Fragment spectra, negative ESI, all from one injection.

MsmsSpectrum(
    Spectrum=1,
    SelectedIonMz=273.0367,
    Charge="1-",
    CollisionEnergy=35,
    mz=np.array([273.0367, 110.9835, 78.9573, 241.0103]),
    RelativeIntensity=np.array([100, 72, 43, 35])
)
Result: C7H14O9P-; most likely C7H15O9P as [M-H]-. No structure assigned. RT 8.3 min.

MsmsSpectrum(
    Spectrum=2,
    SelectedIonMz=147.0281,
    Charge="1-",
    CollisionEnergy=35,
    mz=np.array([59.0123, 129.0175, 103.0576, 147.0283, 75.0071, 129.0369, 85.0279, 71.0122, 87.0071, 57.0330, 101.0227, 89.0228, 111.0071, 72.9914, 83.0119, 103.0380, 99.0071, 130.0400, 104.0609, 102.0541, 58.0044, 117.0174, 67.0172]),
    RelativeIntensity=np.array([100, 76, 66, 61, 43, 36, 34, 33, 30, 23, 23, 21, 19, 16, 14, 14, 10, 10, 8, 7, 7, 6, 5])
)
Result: Losses from the precursor: H2O to 129.0175, 2 H2O to 111.0071, CH2O2 to 101.0227, C2H4O2 to 87.0071. RT 8.3 min.

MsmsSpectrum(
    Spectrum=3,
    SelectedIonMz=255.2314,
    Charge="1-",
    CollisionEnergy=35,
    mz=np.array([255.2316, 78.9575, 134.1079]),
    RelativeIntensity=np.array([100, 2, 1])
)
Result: Ion formula C16H31O2-; adduct and structure open. This scan alone may not settle the call. RT 8.3 min.

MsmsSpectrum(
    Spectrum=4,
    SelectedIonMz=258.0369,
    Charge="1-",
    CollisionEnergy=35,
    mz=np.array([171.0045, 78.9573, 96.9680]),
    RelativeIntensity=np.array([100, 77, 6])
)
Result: Tentative composition C6H13NO8P-. This scan alone may not settle the call. Much of the strong signal is not assigned to this ion. RT 8.5 min.

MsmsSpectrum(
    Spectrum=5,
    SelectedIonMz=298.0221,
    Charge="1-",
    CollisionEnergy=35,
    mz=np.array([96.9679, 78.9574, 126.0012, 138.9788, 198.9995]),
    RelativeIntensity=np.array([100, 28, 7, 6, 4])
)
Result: Reads as inorganic or metal-containing ion. Estimated probability 0.80. RT 8.5 min.

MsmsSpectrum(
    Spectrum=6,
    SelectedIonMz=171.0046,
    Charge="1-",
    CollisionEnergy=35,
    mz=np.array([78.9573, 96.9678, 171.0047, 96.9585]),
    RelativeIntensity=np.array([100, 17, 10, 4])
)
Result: Ion formula C3H8O6P-; adduct and structure open. Much of the strong signal is not assigned to this ion. RT 8.6 min.

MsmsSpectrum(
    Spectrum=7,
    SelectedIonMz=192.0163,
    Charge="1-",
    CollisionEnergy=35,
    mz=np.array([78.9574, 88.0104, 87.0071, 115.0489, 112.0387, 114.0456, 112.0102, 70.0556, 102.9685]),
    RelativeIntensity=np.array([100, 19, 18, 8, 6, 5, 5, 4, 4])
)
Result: Ion formula C4H7N3O4P-; adduct and structure open. This ion alone may not settle the call. Much of the strong signal is not assigned to this ion. RT 8.6 min.

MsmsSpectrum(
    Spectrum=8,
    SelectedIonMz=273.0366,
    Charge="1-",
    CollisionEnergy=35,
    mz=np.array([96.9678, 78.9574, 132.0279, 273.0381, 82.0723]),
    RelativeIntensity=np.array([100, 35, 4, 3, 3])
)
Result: Ion formula C7H14O9P-; adduct and structure open. This scan alone may not settle the call. Much of the strong signal is not assigned to this ion. RT 8.7 min.

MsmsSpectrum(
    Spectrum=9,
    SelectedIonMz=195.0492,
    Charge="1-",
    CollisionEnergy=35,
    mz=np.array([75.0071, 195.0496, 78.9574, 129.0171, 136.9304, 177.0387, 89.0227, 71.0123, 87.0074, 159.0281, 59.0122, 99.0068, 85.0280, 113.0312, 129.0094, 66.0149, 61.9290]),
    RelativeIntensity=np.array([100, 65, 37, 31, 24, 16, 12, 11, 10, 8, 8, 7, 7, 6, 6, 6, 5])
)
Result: Ion formula C6H11O7-; adduct and structure open. This scan alone may not settle the call. Much of the strong signal is not assigned to this ion. RT 8.7 min.

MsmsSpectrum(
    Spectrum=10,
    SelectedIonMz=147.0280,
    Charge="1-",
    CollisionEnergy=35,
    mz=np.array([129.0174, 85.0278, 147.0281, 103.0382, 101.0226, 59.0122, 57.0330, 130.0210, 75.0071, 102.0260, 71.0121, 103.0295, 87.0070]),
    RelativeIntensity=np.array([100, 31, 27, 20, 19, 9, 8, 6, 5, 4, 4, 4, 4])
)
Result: Ion formula C5H7O5-; adduct and structure open. RT 8.7 min.

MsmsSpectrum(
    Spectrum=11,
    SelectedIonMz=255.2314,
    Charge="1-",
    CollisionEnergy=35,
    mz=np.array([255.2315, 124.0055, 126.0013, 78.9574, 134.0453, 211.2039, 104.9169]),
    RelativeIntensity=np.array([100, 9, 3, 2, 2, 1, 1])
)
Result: C16H31O2-; most likely C16H32O2 as [M-H]-. No structure assigned. RT 8.7 min.

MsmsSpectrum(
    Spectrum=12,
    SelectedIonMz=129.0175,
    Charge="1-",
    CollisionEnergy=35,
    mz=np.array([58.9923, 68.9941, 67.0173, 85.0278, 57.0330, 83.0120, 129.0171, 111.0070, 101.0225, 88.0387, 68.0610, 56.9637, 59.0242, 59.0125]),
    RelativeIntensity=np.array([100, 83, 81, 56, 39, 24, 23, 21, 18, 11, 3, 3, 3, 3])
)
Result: Losses from the precursor: H2O to 111.0070, CO to 101.0225, CO2 to 85.0278, CH2O2 to 83.0120. RT 8.8 min.

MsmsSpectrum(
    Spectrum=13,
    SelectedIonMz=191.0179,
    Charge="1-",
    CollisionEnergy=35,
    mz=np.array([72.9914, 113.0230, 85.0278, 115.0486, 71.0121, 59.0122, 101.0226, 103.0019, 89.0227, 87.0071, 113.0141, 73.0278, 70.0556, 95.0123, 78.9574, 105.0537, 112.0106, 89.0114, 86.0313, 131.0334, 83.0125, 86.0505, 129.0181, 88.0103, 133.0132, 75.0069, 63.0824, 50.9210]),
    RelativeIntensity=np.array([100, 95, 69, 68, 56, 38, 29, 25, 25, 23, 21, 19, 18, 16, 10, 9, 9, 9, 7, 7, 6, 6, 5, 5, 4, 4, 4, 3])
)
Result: Tentative composition C6H7O7-. Much of the strong signal is not assigned to this ion. RT 8.8 min.

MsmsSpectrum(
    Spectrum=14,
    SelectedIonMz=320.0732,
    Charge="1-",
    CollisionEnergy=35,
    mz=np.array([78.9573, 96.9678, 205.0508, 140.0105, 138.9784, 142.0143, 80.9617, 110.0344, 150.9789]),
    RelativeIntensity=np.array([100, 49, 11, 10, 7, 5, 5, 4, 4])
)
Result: Losses from the precursor: C6H12O6 to 140.0105. Low-mass fragments fit 142.0143 C5H4NO4-. RT 8.9 min.

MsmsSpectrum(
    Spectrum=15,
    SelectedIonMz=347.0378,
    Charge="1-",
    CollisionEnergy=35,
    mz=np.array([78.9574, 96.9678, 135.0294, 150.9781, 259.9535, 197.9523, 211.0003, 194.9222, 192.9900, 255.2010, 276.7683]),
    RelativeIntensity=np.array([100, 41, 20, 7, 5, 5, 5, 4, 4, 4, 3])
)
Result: Tentative composition C10H12N4O8P-. This scan alone may not settle the call. Much of the strong signal is not assigned to this ion. RT 8.9 min.

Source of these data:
Organism or sample type: Mus musculus
MS platform: Thermo Q Exactive Orbitrap
Material: fetal brain
Health: normal pregnancy (euglycemic)
Treatment: 13C-glucose infusion of dam for 3 hours
Genotype: wild type dam
Time: embryonic day 15
Project: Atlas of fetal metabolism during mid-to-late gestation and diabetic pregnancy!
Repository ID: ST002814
